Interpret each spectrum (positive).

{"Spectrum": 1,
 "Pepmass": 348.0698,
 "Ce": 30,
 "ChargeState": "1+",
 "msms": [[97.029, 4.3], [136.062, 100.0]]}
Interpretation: [M+H]+ of C10H14N5O7P, probably adenosine 5'-monophosphate, Nc1ncnc2c1ncn2C1OC(COP(=O)(O)O)C(O)C1O. RT = 11.1 min.
Candidates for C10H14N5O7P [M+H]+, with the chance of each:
  adenosine 5'-monophosphate, Nc1ncnc2c1ncn2C1OC(COP(=O)(O)O)C(O)C1O (79%)
  2'-Adenylic acid, Nc1ncnc2c1ncn2C1OC(CO)C(O)C1OP(=O)(O)O (5%)
  3'-AMP, Nc1ncnc2c1ncn2C1OC(CO)C(OP(=O)(O)O)C1O (4%)
  7-(5-O-phosphono-ribofuranosyl)-7H-purin-2-amine, N=c1nc2ncn(C3OC(COP(=O)(O)O)C(O)C3O)c2c[nH]1 (3%)
  other (9%)
Peak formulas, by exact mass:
  136.062 = C5H6N5+ protonated adenine
  97.029 = C5H5O2+

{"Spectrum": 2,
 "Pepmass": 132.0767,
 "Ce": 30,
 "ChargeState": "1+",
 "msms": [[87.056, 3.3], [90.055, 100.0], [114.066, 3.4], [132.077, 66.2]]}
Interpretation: Tentatively Creatine, CN(CC(=O)O)C(=N)N or a related isomer (C4H9N3O2, [M+H]+). RT = 11.1 min.
Candidates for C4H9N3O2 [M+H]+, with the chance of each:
  Creatine, CN(CC(=O)O)C(=N)N (43%)
  other (57%)
Peak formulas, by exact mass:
  132.077 = C4H10N3O2+ precursor
  90.055 = C3H8NO2+

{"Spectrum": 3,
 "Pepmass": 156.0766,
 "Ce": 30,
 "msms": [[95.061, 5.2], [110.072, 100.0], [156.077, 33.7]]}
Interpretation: Tentatively histidine, NC(Cc1c[nH]cn1)C(=O)O or a related isomer (C6H9N3O2, [M+H]+). Likely class: Carboxylic acids and derivatives. RT = 11.1 min.
Candidates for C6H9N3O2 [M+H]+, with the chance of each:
  histidine, NC(Cc1c[nH]cn1)C(=O)O (47%)
  other (53%)
Peak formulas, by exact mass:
  156.077 = C6H10N3O2+ precursor
  110.072 = C5H8N3+
  95.061 = C5H7N2+

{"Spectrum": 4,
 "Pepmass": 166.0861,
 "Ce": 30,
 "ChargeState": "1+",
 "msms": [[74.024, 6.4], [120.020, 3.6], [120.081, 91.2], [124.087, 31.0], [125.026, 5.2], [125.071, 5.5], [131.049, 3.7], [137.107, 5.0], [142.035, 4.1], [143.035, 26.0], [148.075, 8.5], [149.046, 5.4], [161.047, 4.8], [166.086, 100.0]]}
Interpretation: Tentatively Phenylalanine, NC(Cc1ccccc1)C(=O)O or a related isomer (C9H11NO2, [M+H]+). RT = 11.1 min.
Candidates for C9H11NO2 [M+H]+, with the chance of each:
  Phenylalanine, NC(Cc1ccccc1)C(=O)O (44%)
  other (56%)
Peak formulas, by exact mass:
  166.086 = C9H12NO2+ precursor
  148.075 = C9H10NO+
  131.049 = C9H7O+
  120.081 = C8H10N+
  74.024 = C2H4NO2+

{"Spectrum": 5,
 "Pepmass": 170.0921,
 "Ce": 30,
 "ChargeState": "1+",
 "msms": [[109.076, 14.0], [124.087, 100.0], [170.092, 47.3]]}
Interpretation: [M+H]+ of C7H11N3O2, probably 1-Methyl-L-histidine, Cn1cnc(CC(N)C(=O)O)c1. RT = 11.1 min.
Candidates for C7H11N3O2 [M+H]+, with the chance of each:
  1-Methyl-L-histidine, Cn1cnc(CC(N)C(=O)O)c1 (75%)
  2-amino-3-(2-methyl-1H-imidazol-5-yl)propanoic acid, Cc1ncc(CC(N)C(=O)O)[nH]1 (3%)
  other (22%)
Peak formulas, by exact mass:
  170.092 = C7H12N3O2+ precursor
  124.087 = C6H10N3+
  109.076 = C6H9N2+

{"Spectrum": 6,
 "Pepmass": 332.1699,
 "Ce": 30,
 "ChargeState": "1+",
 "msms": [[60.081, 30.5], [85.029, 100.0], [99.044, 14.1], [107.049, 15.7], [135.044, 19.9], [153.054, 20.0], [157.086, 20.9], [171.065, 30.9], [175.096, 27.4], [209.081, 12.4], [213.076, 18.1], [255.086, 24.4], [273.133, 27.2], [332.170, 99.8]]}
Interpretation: Probably CAR 8:2;O3, C15H25NO7, as [M+H]+. RT = 11.1 min.
Peak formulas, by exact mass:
  332.170 = C15H26NO7+ precursor
  273.133 = C13H21O6+
  255.086 = C12H15O6+
  213.076 = C10H13O5+
  175.096 = C8H15O4+
  171.065 = C8H11O4+
  157.086 = C8H13O3+
  153.054 = C8H9O3+
  135.044 = C8H7O2+
  107.049 = C7H7O+
  99.044 = C5H7O2+
  85.029 = C4H5O2+
  60.081 = C3H10N+

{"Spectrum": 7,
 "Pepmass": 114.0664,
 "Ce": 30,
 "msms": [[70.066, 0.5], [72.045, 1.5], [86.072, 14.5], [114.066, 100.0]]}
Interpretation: Tentatively Creatinine, CN1CC(=O)NC1=N (C4H7N3O, [M+H]+). RT = 11.1 min.
Candidates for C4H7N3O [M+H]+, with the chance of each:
  Creatinine, CN1CC(=O)NC1=N (59%)
  other (41%)
Peak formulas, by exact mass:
  114.066 = C4H8N3O+ precursor
  86.072 = C3H8N3+
  72.045 = C3H6NO+

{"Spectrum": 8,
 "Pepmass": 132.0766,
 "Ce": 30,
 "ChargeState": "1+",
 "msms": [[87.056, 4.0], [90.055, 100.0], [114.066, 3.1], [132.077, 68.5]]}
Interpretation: Tentatively Creatine, CN(CC(=O)O)C(=N)N or a related isomer (C4H9N3O2, [M+H]+). Likely class: Carboxylic acids and derivatives. RT = 11.1 min.
Candidates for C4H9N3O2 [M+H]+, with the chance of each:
  Creatine, CN(CC(=O)O)C(=N)N (43%)
  other (57%)
Peak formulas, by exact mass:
  132.077 = C4H10N3O2+ precursor
  90.055 = C3H8NO2+

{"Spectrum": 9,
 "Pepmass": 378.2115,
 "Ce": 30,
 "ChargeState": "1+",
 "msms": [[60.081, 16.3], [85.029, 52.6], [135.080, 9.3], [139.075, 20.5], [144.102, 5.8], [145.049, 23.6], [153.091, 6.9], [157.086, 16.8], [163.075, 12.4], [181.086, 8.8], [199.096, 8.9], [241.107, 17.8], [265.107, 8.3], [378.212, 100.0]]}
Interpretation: A weak lead: CAR 10:1;O4, C17H31NO8, [M+H]+. RT = 11.2 min.
Peak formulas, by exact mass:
  378.212 = C17H32NO8+ precursor
  265.107 = C14H17O5+
  199.096 = C10H15O4+
  181.086 = C10H13O3+
  163.075 = C10H11O2+
  157.086 = C8H13O3+
  153.091 = C9H13O2+
  145.049 = C6H9O4+
  144.102 = C7H14NO2+
  139.075 = C8H11O2+
  135.080 = C9H11O+
  85.029 = C4H5O2+
  60.081 = C3H10N+

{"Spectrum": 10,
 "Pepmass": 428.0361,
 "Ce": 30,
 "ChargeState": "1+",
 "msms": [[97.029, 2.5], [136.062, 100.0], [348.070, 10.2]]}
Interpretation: Tentatively Adenosine 5'-diphosphate, Nc1ncnc2c1ncn2C1OC(COP(=O)(O)OP(=O)(O)O)C(O)C1O (C10H15N5O10P2, [M+H]+). RT = 11.2 min.
Candidates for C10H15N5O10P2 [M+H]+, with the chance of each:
  Adenosine 5'-diphosphate, Nc1ncnc2c1ncn2C1OC(COP(=O)(O)OP(=O)(O)O)C(O)C1O (69%)
  Adenosine 3',5'-diphosphate, Nc1ncnc2c1ncn2C1OC(COP(=O)(O)O)C(OP(=O)(O)O)C1O (5%)
  other (26%)
Peak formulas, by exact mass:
  348.070 = C10H15N5O7P+
  136.062 = C5H6N5+

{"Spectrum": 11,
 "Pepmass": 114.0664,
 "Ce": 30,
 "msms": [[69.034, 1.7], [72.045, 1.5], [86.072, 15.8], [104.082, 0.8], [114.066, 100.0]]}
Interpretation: Likely Creatinine, CN1CC(=O)NC1=N or a close isomer (C4H7N3O, [M+H]+). RT = 11.2 min.
Candidates, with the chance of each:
  Creatinine, CN1CC(=O)NC1=N as [M+H]+ (36%)
  Creatine, CN(CC(=O)O)C(=N)N as [M+H-H2O]+ (5%)
  other (59%)
Peak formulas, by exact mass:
  114.066 = C4H8N3O+ precursor
  86.072 = C3H8N3+
  72.045 = C3H6NO+

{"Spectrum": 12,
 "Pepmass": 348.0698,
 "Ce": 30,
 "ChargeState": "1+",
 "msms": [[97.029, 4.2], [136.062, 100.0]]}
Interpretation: Tentatively adenosine 5'-monophosphate, Nc1ncnc2c1ncn2C1OC(COP(=O)(O)O)C(O)C1O or a related isomer (C10H14N5O7P, [M+H]+). RT = 11.2 min.
Candidates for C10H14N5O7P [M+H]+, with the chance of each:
  adenosine 5'-monophosphate, Nc1ncnc2c1ncn2C1OC(COP(=O)(O)O)C(O)C1O (44%)
  2'-Adenylic acid, Nc1ncnc2c1ncn2C1OC(CO)C(O)C1OP(=O)(O)O (7%)
  3'-AMP, Nc1ncnc2c1ncn2C1OC(CO)C(OP(=O)(O)O)C1O (4%)
  Alpha-adenosine monophosphate, Nc1ncnc2ncn(C3OC(COP(=O)(O)O)C(O)C3O)c12 (3%)
  other (42%)
Peak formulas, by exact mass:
  136.062 = C5H6N5+
  97.029 = C5H5O2+

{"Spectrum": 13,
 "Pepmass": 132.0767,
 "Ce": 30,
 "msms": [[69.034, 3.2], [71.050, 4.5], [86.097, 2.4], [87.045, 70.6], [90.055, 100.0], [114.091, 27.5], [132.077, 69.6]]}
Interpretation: [M+H]+ of C4H9N3O2, probably Creatine, CN(CC(=O)O)C(=N)N. The spectrum may be mixed. RT = 11.2 min.
Candidates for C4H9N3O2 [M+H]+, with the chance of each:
  Creatine, CN(CC(=O)O)C(=N)N (78%)
  other (22%)
Peak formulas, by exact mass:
  132.077 = C4H10N3O2+ precursor
  90.055 = C3H8NO2+

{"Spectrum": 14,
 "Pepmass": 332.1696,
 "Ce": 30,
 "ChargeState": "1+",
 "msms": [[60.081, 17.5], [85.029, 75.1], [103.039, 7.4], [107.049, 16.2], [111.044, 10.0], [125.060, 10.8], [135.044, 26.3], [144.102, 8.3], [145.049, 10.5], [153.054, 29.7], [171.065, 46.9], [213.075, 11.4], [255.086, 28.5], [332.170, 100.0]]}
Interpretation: Probably CAR 8:2;O3, C15H25NO7, as [M+H]+. RT = 11.2 min.
Peak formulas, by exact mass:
  332.170 = C15H26NO7+ precursor
  255.086 = C12H15O6+
  213.075 = C10H13O5+
  171.065 = C8H11O4+
  153.054 = C8H9O3+
  145.049 = C6H9O4+
  144.102 = C7H14NO2+
  135.044 = C8H7O2+
  125.060 = C7H9O2+
  111.044 = C6H7O2+
  107.049 = C7H7O+
  103.039 = C4H7O3+
  85.029 = C4H5O2+
  60.081 = C3H10N+

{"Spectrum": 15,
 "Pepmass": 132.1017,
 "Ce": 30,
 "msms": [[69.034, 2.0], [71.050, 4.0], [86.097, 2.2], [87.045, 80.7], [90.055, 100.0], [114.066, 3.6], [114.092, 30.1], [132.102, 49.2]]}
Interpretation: Ion C6H14NO2+, likely [M+H]+ of C6H13NO2; structure open. The spectrum may be mixed. RT = 11.2 min.
Peak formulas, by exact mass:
  132.102 = C6H14NO2+ precursor
  114.092 = C6H12NO+
  90.055 = C3H8NO2+
  87.045 = C4H7O2+
  71.050 = C4H7O+

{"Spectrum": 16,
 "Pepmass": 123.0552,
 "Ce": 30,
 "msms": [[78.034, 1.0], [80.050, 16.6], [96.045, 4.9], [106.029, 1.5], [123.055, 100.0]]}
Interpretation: Tentatively Nicotinamide, NC(=O)c1cccnc1 (C6H6N2O, [M+H]+). RT = 11.2 min.
Candidates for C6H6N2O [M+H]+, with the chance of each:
  Nicotinamide, NC(=O)c1cccnc1 (65%)
  other (35%)
Peak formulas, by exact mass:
  123.055 = C6H7N2O+ precursor
  106.029 = C6H4NO+
  96.045 = C5H6NO+
  80.050 = C5H6N+
  78.034 = C5H4N+

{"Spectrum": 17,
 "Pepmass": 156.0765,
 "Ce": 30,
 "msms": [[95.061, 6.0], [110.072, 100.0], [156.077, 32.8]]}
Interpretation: Tentatively histidine, NC(Cc1c[nH]cn1)C(=O)O or a related isomer (C6H9N3O2, [M+H]+). Likely class: Carboxylic acids and derivatives. RT = 11.2 min.
Candidates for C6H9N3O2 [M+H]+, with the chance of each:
  histidine, NC(Cc1c[nH]cn1)C(=O)O (47%)
  other (53%)
Peak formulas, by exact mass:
  156.077 = C6H10N3O2+ precursor
  110.072 = C5H8N3+
  95.061 = C5H7N2+

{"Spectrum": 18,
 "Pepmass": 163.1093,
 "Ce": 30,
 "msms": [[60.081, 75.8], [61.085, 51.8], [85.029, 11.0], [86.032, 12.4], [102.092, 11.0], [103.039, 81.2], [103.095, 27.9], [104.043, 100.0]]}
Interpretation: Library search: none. No formula scored well. Low-mass fragments fit 103.039 C4H7O3+, 102.092 C5H12NO+. The spectrum may be mixed. RT = 11.2 min

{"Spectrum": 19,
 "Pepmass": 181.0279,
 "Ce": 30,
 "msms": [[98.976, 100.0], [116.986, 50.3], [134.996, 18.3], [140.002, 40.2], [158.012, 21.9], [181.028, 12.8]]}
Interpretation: Likely calcium adduct ion: CaC6H9N2O2+. RT = 11.2 min

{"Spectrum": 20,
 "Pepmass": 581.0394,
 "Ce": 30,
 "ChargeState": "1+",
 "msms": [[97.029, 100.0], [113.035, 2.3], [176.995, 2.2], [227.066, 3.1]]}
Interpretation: Likely Uridine 5'-diphosphoglucuronic acid, O=C(O)C1OC(OP(=O)(O)OP(=O)(O)OCC2OC(n3ccc(=O)[nH]c3=O)C(O)C2O)C(O)C(O)C1O or a close isomer (C15H22N2O18P2, [M+H]+). RT = 11.2 min.
Candidates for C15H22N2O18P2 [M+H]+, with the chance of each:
  Uridine 5'-diphosphoglucuronic acid, O=C(O)C1OC(OP(=O)(O)OP(=O)(O)OCC2OC(n3ccc(=O)[nH]c3=O)C(O)C2O)C(O)C(O)C1O (77%)
  O=C(O)C1OC(OC2C(COP(=O)(O)OP(=O)(O)O)OC(n3ccc(=O)[nH]c3=O)C2O)C(O)C(O)C1O (3%)
  other (20%)
Peak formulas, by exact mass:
  97.029 = C5H5O2+

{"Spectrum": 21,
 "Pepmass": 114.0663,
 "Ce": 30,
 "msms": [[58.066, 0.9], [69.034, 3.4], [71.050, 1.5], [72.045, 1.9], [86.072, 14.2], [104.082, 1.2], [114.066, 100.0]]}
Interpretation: Ion C4H8N3O+, likely [M+H]+ of C4H7N3O; structure open. RT = 11.3 min.
Candidates, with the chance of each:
  Creatinine, CN1CC(=O)NC1=N as [M+H]+ (19%)
  Creatine, CN(CC(=O)O)C(=N)N as [M+H-H2O]+ (16%)
  Cc1[nH]c(N)nc1O as [M+H]+ (in silico) (6%)
  other (59%)
Peak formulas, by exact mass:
  114.066 = C4H8N3O+ precursor
  86.072 = C3H8N3+
  72.045 = C3H6NO+
  58.066 = C3H8N+

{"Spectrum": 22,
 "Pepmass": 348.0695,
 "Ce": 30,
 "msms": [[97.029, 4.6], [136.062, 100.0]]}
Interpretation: Tentatively adenosine 5'-monophosphate, Nc1ncnc2c1ncn2C1OC(COP(=O)(O)O)C(O)C1O or a related isomer (C10H14N5O7P, [M+H]+). RT = 11.3 min.
Candidates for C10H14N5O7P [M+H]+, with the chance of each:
  adenosine 5'-monophosphate, Nc1ncnc2c1ncn2C1OC(COP(=O)(O)O)C(O)C1O (44%)
  2'-Adenylic acid, Nc1ncnc2c1ncn2C1OC(CO)C(O)C1OP(=O)(O)O (8%)
  3'-AMP, Nc1ncnc2c1ncn2C1OC(CO)C(OP(=O)(O)O)C1O (5%)
  Alpha-adenosine monophosphate, Nc1ncnc2ncn(C3OC(COP(=O)(O)O)C(O)C3O)c12 (4%)
  other (39%)
Peak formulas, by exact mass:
  136.062 = C5H6N5+
  97.029 = C5H5O2+

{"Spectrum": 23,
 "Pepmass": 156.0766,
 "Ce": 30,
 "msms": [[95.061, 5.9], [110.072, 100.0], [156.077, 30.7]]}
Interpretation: Tentatively histidine, NC(Cc1c[nH]cn1)C(=O)O or a related isomer (C6H9N3O2, [M+H]+). RT = 11.3 min.
Candidates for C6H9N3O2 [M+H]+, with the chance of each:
  histidine, NC(Cc1c[nH]cn1)C(=O)O (47%)
  other (53%)
Peak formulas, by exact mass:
  156.077 = C6H10N3O2+ precursor
  110.072 = C5H8N3+
  95.061 = C5H7N2+

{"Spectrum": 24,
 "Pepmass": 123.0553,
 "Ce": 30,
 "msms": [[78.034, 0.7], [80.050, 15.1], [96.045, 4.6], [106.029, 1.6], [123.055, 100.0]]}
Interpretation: Tentatively Nicotinamide, NC(=O)c1cccnc1 (C6H6N2O, [M+H]+). RT = 11.3 min.
Candidates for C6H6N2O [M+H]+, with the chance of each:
  Nicotinamide, NC(=O)c1cccnc1 (65%)
  other (35%)
Peak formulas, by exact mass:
  123.055 = C6H7N2O+ precursor
  106.029 = C6H4NO+
  96.045 = C5H6NO+
  80.050 = C5H6N+
  78.034 = C5H4N+

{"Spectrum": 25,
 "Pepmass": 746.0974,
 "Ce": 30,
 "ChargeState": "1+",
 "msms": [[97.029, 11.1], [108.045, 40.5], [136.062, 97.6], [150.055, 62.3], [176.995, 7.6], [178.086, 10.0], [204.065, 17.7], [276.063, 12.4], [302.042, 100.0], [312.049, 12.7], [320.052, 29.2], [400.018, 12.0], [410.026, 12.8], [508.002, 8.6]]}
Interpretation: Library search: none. No formula scored well. Low-mass fragments fit 136.062 C5H6N5+, 108.045 C6H6NO+, 97.029 C5H5O2+. Possible markers: 136.062 (protonated adenine). RT = 11.3 min

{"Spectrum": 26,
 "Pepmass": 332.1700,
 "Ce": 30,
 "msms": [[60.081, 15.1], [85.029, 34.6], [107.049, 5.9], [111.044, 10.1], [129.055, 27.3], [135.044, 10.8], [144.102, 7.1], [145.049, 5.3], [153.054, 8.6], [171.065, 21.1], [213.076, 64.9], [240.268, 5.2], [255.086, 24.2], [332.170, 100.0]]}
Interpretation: Probably CAR 8:2;O3, C15H25NO7, as [M+H]+. RT = 11.3 min.
Peak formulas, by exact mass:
  332.170 = C15H26NO7+ precursor
  255.086 = C12H15O6+
  213.076 = C10H13O5+
  171.065 = C8H11O4+
  153.054 = C8H9O3+
  145.049 = C6H9O4+
  144.102 = C7H14NO2+
  135.044 = C8H7O2+
  129.055 = C6H9O3+
  111.044 = C6H7O2+
  107.049 = C7H7O+
  85.029 = C4H5O2+
  60.081 = C3H10N+

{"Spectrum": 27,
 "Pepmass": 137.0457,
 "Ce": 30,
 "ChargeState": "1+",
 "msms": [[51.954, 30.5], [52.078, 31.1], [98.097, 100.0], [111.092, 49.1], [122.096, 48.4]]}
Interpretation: Ion formula probably C5H5N4O+. Possibly formed in the source. Some main peaks are unassigned, so the spectrum may be mixed. RT = 11.3 min

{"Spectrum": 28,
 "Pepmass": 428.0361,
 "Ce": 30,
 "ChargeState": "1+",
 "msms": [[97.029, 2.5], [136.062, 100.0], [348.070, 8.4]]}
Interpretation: Tentatively Adenosine 5'-diphosphate, Nc1ncnc2c1ncn2C1OC(COP(=O)(O)OP(=O)(O)O)C(O)C1O (C10H15N5O10P2, [M+H]+). RT = 11.3 min.
Candidates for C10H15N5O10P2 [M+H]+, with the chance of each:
  Adenosine 5'-diphosphate, Nc1ncnc2c1ncn2C1OC(COP(=O)(O)OP(=O)(O)O)C(O)C1O (69%)
  Adenosine 3',5'-diphosphate, Nc1ncnc2c1ncn2C1OC(COP(=O)(O)O)C(OP(=O)(O)O)C1O (5%)
  other (26%)
Peak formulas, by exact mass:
  348.070 = C10H15N5O7P+
  136.062 = C5H6N5+

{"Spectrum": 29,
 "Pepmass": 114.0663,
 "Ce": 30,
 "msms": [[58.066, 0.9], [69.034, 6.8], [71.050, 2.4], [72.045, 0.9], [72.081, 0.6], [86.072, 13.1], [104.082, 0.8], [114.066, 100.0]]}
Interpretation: Ion C4H8N3O+, likely [M+H]+ of C4H7N3O; structure open. RT = 11.3 min.
Candidates, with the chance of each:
  Creatinine, CN1CC(=O)NC1=N as [M+H]+ (19%)
  Creatine, CN(CC(=O)O)C(=N)N as [M+H-H2O]+ (16%)
  Cc1[nH]c(N)nc1O as [M+H]+ (in silico) (6%)
  other (59%)
Peak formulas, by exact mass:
  114.066 = C4H8N3O+ precursor
  86.072 = C3H8N3+
  72.045 = C3H6NO+
  58.066 = C3H8N+

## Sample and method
Source: Mus musculus
Instrument: Thermo Q Exactive HF-X Orbitrap
Method: HILIC positive mode
Treatment: fasting 18 h
Genotype: hepatic Pptc7 knockout
Extract: acetonitrile/methanol/water 4/4/2
Material: Liver
Run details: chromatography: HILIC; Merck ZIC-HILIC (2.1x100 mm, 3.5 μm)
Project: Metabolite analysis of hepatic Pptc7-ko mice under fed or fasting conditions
